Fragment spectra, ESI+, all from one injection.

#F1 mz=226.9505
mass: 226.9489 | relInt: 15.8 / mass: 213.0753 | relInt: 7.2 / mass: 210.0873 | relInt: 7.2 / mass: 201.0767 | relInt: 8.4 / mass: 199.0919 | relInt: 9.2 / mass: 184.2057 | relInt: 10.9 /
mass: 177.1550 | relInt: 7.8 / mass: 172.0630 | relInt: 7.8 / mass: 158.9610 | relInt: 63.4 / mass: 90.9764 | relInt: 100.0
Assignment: Reads as salt cluster ion (C3H3O6Na4+). (p = 0.97). Eluted at 871 s.

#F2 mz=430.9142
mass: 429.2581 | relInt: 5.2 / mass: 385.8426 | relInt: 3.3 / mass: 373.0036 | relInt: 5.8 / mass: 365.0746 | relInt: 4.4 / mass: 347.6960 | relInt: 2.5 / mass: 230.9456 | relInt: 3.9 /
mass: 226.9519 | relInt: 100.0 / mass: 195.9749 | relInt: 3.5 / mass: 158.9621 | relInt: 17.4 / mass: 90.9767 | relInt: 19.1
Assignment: Reads as inorganic or metal-containing ion. (p = 0.80). Eluted at 875 s.

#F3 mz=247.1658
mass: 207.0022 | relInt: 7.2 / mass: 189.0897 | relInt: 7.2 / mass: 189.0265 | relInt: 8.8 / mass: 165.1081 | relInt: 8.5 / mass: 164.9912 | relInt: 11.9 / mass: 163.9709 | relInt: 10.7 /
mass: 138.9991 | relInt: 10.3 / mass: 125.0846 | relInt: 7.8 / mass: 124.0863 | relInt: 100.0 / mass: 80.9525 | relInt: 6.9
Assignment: The ion is C12H19N6+. A better scan would help confirm this. (p = 0.97). Eluted at 875 s.
Peaks:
  m/z 124.0863 C6H10N3+

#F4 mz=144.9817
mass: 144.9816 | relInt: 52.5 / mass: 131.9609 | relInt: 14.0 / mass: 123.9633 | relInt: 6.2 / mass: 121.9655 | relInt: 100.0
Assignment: Reads as inorganic or metal-containing ion. (p = 0.80). Eluted at 876 s.

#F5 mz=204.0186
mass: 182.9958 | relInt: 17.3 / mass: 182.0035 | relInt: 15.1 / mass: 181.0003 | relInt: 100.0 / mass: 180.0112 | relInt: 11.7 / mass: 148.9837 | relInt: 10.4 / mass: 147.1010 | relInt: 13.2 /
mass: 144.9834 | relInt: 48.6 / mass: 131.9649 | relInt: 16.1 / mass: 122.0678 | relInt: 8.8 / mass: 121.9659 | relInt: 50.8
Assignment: Reads as iron adduct ion (FeC5H12N2O3+). A better scan would help confirm this. (p = 0.79). Eluted at 877 s.

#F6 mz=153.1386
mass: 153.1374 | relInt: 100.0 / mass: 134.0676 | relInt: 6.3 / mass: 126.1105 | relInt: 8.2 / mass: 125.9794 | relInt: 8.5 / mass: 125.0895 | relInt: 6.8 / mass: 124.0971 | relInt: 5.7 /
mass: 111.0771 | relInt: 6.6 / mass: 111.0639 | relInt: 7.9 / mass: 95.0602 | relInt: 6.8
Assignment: Ion formula probably C9H17N2+. Eluted at 877 s.

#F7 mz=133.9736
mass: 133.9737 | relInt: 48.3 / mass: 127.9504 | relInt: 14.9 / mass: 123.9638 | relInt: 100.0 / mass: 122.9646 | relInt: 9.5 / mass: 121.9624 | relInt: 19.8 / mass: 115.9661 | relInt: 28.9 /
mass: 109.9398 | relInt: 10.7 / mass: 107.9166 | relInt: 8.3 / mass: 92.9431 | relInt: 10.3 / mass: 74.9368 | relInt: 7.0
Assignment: Reads as inorganic or metal-containing ion. (p = 0.80). Eluted at 879 s.

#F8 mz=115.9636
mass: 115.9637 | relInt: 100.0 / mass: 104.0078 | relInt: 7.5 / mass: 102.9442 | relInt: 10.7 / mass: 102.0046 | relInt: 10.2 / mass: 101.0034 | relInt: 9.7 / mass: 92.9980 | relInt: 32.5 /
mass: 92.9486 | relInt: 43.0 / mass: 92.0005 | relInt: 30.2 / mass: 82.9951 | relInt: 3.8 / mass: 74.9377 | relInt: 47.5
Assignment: Reads as inorganic or metal-containing ion. A better scan would help confirm this. (p = 0.78). Eluted at 880 s.

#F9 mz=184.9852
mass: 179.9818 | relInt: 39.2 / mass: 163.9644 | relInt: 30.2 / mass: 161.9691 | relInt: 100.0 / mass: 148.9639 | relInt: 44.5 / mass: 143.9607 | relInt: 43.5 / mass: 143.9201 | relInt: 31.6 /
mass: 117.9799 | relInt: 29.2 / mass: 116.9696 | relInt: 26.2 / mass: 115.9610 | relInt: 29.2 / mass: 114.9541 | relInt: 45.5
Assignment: Reads as inorganic or metal-containing ion. (p = 0.80). Eluted at 881 s.

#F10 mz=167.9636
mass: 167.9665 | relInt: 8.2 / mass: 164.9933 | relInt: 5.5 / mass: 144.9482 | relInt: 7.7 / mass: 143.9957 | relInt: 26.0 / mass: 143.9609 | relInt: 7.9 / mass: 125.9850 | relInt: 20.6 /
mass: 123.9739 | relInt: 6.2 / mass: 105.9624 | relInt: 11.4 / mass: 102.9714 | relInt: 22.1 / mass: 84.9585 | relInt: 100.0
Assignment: Reads as inorganic or metal-containing ion. (p = 0.80). Eluted at 882 s.

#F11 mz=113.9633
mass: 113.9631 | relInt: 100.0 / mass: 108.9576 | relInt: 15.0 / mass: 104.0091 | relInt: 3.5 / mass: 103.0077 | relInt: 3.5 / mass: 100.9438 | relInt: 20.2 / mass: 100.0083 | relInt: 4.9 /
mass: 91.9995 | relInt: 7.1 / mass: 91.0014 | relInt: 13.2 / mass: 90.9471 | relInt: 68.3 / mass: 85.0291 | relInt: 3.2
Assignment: Reads as inorganic or metal-containing ion. (p = 0.80). Eluted at 884 s.

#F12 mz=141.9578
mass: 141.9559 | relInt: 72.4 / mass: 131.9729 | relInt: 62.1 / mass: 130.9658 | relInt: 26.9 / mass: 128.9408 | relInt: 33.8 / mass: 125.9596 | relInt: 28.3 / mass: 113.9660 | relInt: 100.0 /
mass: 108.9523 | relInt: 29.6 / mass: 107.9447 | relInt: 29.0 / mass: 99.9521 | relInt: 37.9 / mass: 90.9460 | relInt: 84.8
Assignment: Reads as inorganic or metal-containing ion. A better scan would help confirm this. (p = 0.78). Eluted at 886 s.

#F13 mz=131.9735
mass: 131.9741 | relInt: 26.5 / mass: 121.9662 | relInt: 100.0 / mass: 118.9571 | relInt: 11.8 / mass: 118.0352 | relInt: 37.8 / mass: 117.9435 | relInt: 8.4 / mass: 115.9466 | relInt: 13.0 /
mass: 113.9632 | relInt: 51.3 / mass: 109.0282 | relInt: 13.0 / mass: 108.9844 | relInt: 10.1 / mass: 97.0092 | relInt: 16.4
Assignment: Reads as iron adduct ion (FeC2H6NO2+). (p = 0.97). Eluted at 886 s.

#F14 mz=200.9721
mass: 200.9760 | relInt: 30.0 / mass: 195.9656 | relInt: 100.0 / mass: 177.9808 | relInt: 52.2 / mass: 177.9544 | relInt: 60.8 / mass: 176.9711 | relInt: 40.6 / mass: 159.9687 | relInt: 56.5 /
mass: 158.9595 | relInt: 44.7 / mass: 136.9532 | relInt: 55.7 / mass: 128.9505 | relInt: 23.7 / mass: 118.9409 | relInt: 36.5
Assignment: Reads as inorganic or metal-containing ion. (p = 0.80). Eluted at 889 s.

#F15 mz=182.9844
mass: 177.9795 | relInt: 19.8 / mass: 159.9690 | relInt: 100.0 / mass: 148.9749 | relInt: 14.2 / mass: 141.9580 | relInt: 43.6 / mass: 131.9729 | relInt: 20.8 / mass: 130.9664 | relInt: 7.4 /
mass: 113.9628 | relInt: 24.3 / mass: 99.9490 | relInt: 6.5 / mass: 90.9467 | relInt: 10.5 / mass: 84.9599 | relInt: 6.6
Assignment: Reads as inorganic or metal-containing ion. (p = 0.80). Eluted at 893 s.

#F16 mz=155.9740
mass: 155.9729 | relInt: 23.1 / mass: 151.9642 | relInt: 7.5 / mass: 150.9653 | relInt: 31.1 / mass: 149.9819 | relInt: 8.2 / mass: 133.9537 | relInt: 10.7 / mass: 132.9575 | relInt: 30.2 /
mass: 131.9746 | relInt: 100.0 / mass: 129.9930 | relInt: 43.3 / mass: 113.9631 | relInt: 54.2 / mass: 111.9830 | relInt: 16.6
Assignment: Reads as inorganic or metal-containing ion. (p = 0.80). Eluted at 893 s.

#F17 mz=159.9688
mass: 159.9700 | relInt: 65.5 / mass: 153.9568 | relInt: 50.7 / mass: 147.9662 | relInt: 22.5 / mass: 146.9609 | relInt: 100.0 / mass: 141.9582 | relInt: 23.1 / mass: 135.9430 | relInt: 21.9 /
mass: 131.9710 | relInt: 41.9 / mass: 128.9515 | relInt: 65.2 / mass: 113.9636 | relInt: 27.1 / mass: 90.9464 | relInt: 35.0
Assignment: Reads as inorganic or metal-containing ion. A better scan would help confirm this. (p = 0.78). Eluted at 896 s.

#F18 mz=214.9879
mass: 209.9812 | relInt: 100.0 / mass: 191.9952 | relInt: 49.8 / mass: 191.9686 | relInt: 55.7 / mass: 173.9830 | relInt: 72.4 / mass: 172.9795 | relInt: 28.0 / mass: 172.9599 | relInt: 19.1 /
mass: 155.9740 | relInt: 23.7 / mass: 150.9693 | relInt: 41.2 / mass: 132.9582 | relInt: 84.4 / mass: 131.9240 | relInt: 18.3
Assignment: Reads as inorganic or metal-containing ion. A better scan would help confirm this. (p = 0.78). Eluted at 896 s.

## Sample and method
Organism: Citrus medica
Mass spectrometer: maXis 4G
Preparation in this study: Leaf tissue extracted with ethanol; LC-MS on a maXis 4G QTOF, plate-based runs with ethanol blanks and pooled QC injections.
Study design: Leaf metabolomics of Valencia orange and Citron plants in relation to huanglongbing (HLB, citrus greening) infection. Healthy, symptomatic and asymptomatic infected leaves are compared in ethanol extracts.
Material: leaf
Strain: Citron
Extract: ethanol
Study: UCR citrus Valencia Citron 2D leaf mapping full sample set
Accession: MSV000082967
